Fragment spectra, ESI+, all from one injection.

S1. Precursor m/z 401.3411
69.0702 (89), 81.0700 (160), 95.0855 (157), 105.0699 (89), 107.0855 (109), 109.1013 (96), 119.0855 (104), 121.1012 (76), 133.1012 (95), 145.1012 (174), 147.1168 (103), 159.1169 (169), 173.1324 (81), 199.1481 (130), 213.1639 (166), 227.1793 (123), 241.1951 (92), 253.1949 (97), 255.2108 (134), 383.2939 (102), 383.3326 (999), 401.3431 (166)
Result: Composition C27H45O2+; not identified further. Likely class: Steroids and steroid derivatives. RT 6.1 min.
Fragment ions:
69.0702: C5H9+
81.0700: C6H9+
95.0855: C7H11+
105.0699: C8H9+
107.0855: C8H11+
109.1013: C8H13+
119.0855: C9H11+
145.1012: C11H13+
147.1168: C11H15+
159.1169: C12H15+
173.1324: C13H17+
199.1481: C15H19+
213.1639: C16H21+ (C11H24O2 lost)
227.1793: C17H23+ (C10H22O2 lost)
241.1951: C18H25+ (C9H20O2 lost)
255.2108: C19H27+ (C8H18O2 lost)
401.3431: C27H45O2+ (precursor)

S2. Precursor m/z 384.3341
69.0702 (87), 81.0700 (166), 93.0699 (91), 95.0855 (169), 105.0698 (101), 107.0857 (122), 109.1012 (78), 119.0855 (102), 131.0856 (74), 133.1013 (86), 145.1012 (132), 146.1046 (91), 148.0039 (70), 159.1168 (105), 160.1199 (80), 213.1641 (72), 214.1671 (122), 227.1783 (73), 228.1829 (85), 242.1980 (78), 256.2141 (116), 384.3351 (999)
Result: Composition C27H43O+; not identified further. Likely class: Steroids and steroid derivatives. What was isolated is the M+1 isotope of that ion. RT 6.1 min.

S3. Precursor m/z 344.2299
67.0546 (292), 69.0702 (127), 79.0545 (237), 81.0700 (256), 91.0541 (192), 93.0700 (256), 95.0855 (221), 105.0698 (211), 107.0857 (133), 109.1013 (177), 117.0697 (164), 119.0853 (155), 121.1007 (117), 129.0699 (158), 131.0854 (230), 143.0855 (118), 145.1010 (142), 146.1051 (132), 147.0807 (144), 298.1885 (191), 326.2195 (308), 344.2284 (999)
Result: Composition C22H31O3+; not identified further. What was isolated is the M+1 isotope of that ion. RT 6.1 min.

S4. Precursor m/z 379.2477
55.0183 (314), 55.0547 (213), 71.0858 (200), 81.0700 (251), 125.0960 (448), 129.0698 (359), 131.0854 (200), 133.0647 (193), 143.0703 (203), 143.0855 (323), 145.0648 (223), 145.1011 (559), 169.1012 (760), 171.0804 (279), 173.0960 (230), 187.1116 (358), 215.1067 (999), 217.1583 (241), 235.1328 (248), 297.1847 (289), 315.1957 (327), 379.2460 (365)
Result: Ion formula probably C22H35O5+. RT 6.1 min.
Fragment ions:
55.0183: C3H3O+
55.0547: C4H7+
71.0858: C5H11+
81.0700: C6H9+
125.0960: C8H13O+
129.0698: C10H9+
131.0854: C10H11+
133.0647: C9H9O+
143.0703: C7H11O3+
143.0855: C11H11+
145.0648: C10H9O+
145.1011: C11H13+
169.1012: C13H13+
171.0804: C12H11O+
173.0960: C12H13O+
187.1116: C13H15O+ (C9H20O4 lost)
217.1583: C15H21O+ (C7H14O4 lost)
235.1328: C14H19O3+ (C8H16O2 lost)
297.1847: C20H25O2+ (C2H10O3 lost)
315.1957: C20H27O3+ (C2H8O2 lost)
379.2460: C22H35O5+ (precursor)

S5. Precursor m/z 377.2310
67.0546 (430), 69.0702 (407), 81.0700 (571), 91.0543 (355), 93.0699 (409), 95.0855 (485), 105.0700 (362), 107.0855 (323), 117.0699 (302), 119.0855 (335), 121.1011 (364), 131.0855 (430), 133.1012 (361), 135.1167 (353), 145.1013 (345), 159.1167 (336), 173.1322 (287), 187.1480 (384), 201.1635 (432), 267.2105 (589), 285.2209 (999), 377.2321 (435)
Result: Ion formula probably C22H33O5+. This scan alone may not settle the call. RT 6.1 min.
Fragment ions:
67.0546: C5H7+
69.0702: C5H9+
81.0700: C6H9+
91.0543: C7H7+
93.0699: C7H9+
95.0855: C7H11+
105.0700: C8H9+
107.0855: C8H11+
117.0699: C9H9+
119.0855: C9H11+
131.0855: C10H11+
135.1167: C10H15+
145.1013: C11H13+
159.1167: C12H15+
173.1322: C13H17+
187.1480: C14H19+ (C8H14O5 lost)
201.1635: C15H21+ (C7H12O5 lost)
267.2105: C20H27+ (C2H6O5 lost)
285.2209: C20H29O+ (C2H4O4 lost)
377.2321: C22H33O5+ (precursor)

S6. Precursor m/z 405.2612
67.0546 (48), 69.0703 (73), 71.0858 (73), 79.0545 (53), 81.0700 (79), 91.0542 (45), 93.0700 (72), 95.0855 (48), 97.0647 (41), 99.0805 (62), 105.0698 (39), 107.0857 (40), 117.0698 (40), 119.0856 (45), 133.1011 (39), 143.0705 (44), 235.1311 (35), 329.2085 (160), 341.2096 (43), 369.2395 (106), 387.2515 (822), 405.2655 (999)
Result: Mass differences fit H2O to 387.2515, 2 H2O to 369.2395. Candidate ion formulas, none certain: C22H38NaO5+, score 0.64. If right, neutral C22H38O5, [M+Na]+. Assuming C22H38NaO5+: main product ions: 387.2515 C22H36NaO4+, 329.2085 C19H30NaO3+, 235.1311 C12H20NaO3+, 143.0705 C7H11O3+, 119.0856 C9H11+, 117.0698 C9H9+, 107.0857 C8H11+, 105.0698 C8H9+, 99.0805 C6H11O+, 97.0647 C6H9O+, 95.0855 C7H11+, 93.0700 C7H9+, 91.0542 C7H7+, 81.0700 C6H9+, 79.0545 C6H7+, 71.0858 C5H11+, 69.0703 C5H9+, 67.0546 C5H7+. RT 6.1 min.

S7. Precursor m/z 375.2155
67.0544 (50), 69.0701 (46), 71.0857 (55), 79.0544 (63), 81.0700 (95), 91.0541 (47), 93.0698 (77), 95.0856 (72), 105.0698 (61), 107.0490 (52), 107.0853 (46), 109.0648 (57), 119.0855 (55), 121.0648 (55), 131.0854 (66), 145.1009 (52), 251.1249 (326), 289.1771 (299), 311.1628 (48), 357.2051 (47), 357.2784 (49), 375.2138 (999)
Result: Mass differences fit H2O to 357.2051. Small ions: 145.1009 C11H13+, 131.0854 C10H11+, 121.0648 C8H9O+, 119.0855 C9H11+, 109.0648 C7H9O+, 107.0853 C8H11+, 107.0490 C7H7O+, 105.0698 C8H9+, 95.0856 C7H11+, 93.0698 C7H9+, 91.0541 C7H7+, 81.0700 C6H9+, 79.0544 C6H7+, 71.0857 C5H11+, 69.0701 C5H9+, 67.0544 C5H7+. Candidate ion formulas, none certain: C20H32NaO5+, score 0.10. RT 6.1 min.

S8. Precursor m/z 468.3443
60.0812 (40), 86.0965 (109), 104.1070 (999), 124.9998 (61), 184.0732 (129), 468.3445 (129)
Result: Likely the lipid LPC O-15:0 (C23H50NO6P, [M+H]+). RT 6.1 min.
Fragment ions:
60.0812: C3H10N+
86.0965: C5H12N+
104.1070: C5H14NO+
124.9998: C2H6O4P+
184.0732: C5H15NO4P+
468.3445: C23H51NO6P+ (precursor)

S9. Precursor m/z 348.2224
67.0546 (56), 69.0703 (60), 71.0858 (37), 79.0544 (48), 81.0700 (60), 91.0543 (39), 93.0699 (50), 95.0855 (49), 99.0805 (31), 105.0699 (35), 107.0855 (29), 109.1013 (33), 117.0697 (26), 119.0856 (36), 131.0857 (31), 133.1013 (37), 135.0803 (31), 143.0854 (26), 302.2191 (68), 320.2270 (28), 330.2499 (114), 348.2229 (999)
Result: Mass differences fit CO to 320.2270. Small ions: 143.0854 C11H11+, 135.0803 C9H11O+, 131.0857 C10H11+, 119.0856 C9H11+, 117.0697 C9H9+, 109.1013 C8H13+, 107.0855 C8H11+, 105.0699 C8H9+, 99.0805 C6H11O+, 95.0855 C7H11+, 93.0699 C7H9+, 91.0543 C7H7+, 81.0700 C6H9+, 79.0544 C6H7+, 71.0858 C5H11+, 69.0703 C5H9+, 67.0546 C5H7+. RT 6.2 min.

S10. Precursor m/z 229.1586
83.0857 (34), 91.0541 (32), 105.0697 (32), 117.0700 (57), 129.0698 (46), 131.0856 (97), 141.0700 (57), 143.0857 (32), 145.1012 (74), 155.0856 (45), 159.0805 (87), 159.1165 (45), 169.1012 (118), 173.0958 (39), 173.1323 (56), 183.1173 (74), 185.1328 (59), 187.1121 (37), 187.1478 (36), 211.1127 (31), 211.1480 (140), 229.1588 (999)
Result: Mass differences fit H2O to 211.1480, C3H6 to 187.1121, C2H6O to 183.1173, C4H8 to 173.0958. Small ions: 173.1323 C13H17+, 169.1012 C13H13+, 159.1165 C12H15+, 155.0856 C12H11+, 145.1012 C11H13+, 143.0857 C11H11+, 141.0700 C11H9+, 131.0856 C10H11+, 129.0698 C10H9+, 117.0700 C9H9+, 105.0697 C8H9+, 91.0541 C7H7+, 83.0857 C6H11+. RT 6.2 min.

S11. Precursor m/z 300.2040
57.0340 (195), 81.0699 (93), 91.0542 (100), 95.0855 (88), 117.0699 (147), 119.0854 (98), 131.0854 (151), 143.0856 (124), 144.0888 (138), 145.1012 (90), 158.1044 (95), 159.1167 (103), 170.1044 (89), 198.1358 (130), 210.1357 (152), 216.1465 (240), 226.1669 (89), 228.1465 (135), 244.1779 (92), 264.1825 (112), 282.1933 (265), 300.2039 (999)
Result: Composition C20H27O2+; not identified further. What was isolated is the M+1 isotope of that ion. RT 6.2 min.

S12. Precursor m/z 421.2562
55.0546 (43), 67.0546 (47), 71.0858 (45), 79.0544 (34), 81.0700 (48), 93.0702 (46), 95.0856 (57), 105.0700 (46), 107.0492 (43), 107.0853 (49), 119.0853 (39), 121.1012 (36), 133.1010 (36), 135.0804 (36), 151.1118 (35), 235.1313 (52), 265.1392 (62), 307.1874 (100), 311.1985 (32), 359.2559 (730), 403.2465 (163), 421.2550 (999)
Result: Ion formula probably C22H38NaO6+. RT 6.3 min.
Fragment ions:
55.0546: C4H7+
67.0546: C5H7+
71.0858: C5H11+
79.0544: C6H7+
81.0700: C6H9+
93.0702: C7H9+
95.0856: C7H11+
105.0700: C8H9+
107.0492: C7H7O+
107.0853: C8H11+
119.0853: C9H11+
135.0804: C9H11O+
151.1118: C10H15O+
235.1313: C12H20NaO3+ (C10H18O3 lost)
307.1874: C16H28NaO4+ (C6H10O2 lost)
359.2559: C21H36NaO3+ (CH2O3 lost)
403.2465: C22H36NaO5+ (H2O lost)
421.2550: C22H38NaO6+ (precursor)

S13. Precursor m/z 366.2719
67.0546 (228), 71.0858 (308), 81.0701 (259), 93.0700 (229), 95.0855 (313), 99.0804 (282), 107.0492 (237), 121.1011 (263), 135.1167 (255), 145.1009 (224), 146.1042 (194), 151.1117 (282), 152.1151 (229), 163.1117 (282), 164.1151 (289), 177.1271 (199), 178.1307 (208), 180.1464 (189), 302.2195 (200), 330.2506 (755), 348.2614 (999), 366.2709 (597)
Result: Ion formula probably C22H37O4+. What was isolated is the M+1 isotope of that ion. RT 6.3 min.

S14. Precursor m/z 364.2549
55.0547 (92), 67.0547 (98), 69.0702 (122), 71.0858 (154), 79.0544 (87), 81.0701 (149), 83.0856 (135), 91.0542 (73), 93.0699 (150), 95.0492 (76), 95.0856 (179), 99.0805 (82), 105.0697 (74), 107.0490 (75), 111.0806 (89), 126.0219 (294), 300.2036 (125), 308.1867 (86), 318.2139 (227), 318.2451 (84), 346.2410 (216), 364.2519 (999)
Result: Mass differences fit C2H6O to 318.2139. Small ions: 111.0806 C7H11O+, 107.0490 C7H7O+, 105.0697 C8H9+, 99.0805 C6H11O+, 95.0856 C7H11+, 95.0492 C6H7O+, 93.0699 C7H9+, 91.0542 C7H7+, 83.0856 C6H11+, 81.0701 C6H9+, 79.0544 C6H7+, 71.0858 C5H11+, 69.0702 C5H9+, 67.0547 C5H7+, 55.0547 C4H7+. RT 6.3 min.

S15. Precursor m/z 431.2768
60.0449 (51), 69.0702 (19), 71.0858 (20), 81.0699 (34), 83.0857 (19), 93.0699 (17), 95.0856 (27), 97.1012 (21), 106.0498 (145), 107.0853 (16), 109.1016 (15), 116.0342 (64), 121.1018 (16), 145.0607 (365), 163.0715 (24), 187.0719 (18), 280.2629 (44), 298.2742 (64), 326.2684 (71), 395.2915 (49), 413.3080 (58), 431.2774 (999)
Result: Small ions: 145.0607 C5H9N2O3+, 116.0342 C4H6NO3+, 106.0498 C3H8NO3+, 97.1012 C7H13+, 95.0856 C7H11+, 83.0857 C6H11+, 81.0699 C6H9+, 71.0858 C5H11+, 69.0702 C5H9+, 60.0449 C2H6NO+. RT 6.3 min.

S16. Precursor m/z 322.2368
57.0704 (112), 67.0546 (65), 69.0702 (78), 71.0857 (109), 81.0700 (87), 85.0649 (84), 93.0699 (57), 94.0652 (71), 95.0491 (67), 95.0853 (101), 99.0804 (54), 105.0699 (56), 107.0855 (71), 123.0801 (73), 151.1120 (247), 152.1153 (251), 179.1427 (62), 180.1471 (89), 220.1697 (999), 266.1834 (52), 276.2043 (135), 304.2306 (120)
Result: Small ions: 151.1120 C10H15O+, 107.0855 C8H11+, 105.0699 C8H9+, 99.0804 C6H11O+, 95.0853 C7H11+, 95.0491 C6H7O+, 94.0652 C6H8N+, 93.0699 C7H9+, 85.0649 C5H9O+, 81.0700 C6H9+, 71.0857 C5H11+, 69.0702 C5H9+, 67.0546 C5H7+, 57.0704 C4H9+. Candidate ion formulas, none certain: C19H32NO3+, score 0.28. RT 6.4 min.

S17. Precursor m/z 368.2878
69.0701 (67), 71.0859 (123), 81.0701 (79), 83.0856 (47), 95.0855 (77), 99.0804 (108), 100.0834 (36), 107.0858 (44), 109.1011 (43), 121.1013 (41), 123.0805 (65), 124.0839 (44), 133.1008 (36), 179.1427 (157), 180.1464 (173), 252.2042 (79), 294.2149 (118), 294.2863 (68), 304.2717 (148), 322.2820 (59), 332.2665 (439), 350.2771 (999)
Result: Mass differences fit H2O to 350.2771, 2 H2O to 332.2665, CH2O2 + H2O to 304.2717. Small ions: 123.0805 C8H11O+, 99.0804 C6H11O+, 95.0855 C7H11+, 81.0701 C6H9+, 71.0859 C5H11+, 69.0701 C5H9+. RT 6.4 min.

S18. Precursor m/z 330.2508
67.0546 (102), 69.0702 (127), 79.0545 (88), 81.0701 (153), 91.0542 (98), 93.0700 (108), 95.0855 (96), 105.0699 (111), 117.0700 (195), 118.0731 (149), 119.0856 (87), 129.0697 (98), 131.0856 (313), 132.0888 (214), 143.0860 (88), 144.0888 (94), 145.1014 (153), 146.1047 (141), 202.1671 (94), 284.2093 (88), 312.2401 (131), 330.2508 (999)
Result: Tentatively the lipid FA 22:5;O (C22H34O3, [M+H-H2O]+). What was isolated is the M+1 isotope of that ion. RT 6.4 min.

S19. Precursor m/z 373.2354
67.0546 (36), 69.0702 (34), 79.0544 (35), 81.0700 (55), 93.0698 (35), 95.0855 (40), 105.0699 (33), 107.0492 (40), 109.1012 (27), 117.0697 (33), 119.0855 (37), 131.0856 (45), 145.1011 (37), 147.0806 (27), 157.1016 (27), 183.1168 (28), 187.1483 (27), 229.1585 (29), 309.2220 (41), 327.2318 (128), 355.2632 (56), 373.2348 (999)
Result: Ion formula probably C21H34NaO4+. RT 6.4 min.
Fragment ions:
67.0546: C5H7+
69.0702: C5H9+
79.0544: C6H7+
81.0700: C6H9+
93.0698: C7H9+
95.0855: C7H11+
105.0699: C8H9+
107.0492: C7H7O+
109.1012: C8H13+
117.0697: C9H9+
119.0855: C9H11+
131.0856: C10H11+
145.1011: C11H13+
147.0806: C10H11O+
157.1016: C12H13+
183.1168: C14H15+ (C7H19NaO4 lost)
187.1483: C14H19+ (C7H15NaO4 lost)
229.1585: C16H21O+ (C5H13NaO3 lost)
373.2348: C21H34NaO4+ (precursor)

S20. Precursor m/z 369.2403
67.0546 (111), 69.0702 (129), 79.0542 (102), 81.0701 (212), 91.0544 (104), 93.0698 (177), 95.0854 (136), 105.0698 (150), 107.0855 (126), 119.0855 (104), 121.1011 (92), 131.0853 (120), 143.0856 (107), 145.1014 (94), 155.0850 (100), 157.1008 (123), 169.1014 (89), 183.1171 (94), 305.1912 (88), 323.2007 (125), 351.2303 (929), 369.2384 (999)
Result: C22H34NaO3+; most likely C22H34O3 as [M+Na]+. No structure assigned. RT 6.5 min.
Fragment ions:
67.0546: C5H7+
69.0702: C5H9+
79.0542: C6H7+
81.0701: C6H9+
91.0544: C7H7+
93.0698: C7H9+
95.0854: C7H11+
105.0698: C8H9+
107.0855: C8H11+
119.0855: C9H11+
131.0853: C10H11+
143.0856: C11H11+
145.1014: C11H13+
155.0850: C12H11+
157.1008: C12H13+
169.1014: C13H13+
183.1171: C14H15+ (C8H19NaO3 lost)
351.2303: C22H32NaO2+ (H2O lost)
369.2384: C22H34NaO3+ (precursor)

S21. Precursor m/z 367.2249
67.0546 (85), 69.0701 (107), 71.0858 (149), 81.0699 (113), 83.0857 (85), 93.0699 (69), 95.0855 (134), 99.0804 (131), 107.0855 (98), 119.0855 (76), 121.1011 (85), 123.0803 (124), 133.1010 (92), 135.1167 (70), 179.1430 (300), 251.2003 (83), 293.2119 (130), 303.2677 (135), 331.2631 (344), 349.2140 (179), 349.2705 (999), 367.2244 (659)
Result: Ion formula probably C19H36KO4+. This ion alone may not settle the call. RT 6.5 min.

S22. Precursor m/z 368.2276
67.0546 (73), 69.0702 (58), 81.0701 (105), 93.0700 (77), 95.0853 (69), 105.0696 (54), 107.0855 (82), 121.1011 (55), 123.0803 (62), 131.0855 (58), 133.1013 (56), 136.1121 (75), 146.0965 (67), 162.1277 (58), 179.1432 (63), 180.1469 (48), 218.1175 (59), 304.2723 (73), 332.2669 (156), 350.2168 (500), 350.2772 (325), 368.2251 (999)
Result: Mass differences fit H2O to 350.2168. Small ions: 162.1277 C11H16N+, 146.0965 C10H12N+, 136.1121 C9H14N+, 131.0855 C10H11+, 123.0803 C8H11O+, 107.0855 C8H11+, 105.0696 C8H9+, 95.0853 C7H11+, 93.0700 C7H9+, 81.0701 C6H9+, 69.0702 C5H9+, 67.0546 C5H7+. RT 6.5 min.

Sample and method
Source given for the study: environmental samples
Mass spectrometer: Q Exactive
Preparation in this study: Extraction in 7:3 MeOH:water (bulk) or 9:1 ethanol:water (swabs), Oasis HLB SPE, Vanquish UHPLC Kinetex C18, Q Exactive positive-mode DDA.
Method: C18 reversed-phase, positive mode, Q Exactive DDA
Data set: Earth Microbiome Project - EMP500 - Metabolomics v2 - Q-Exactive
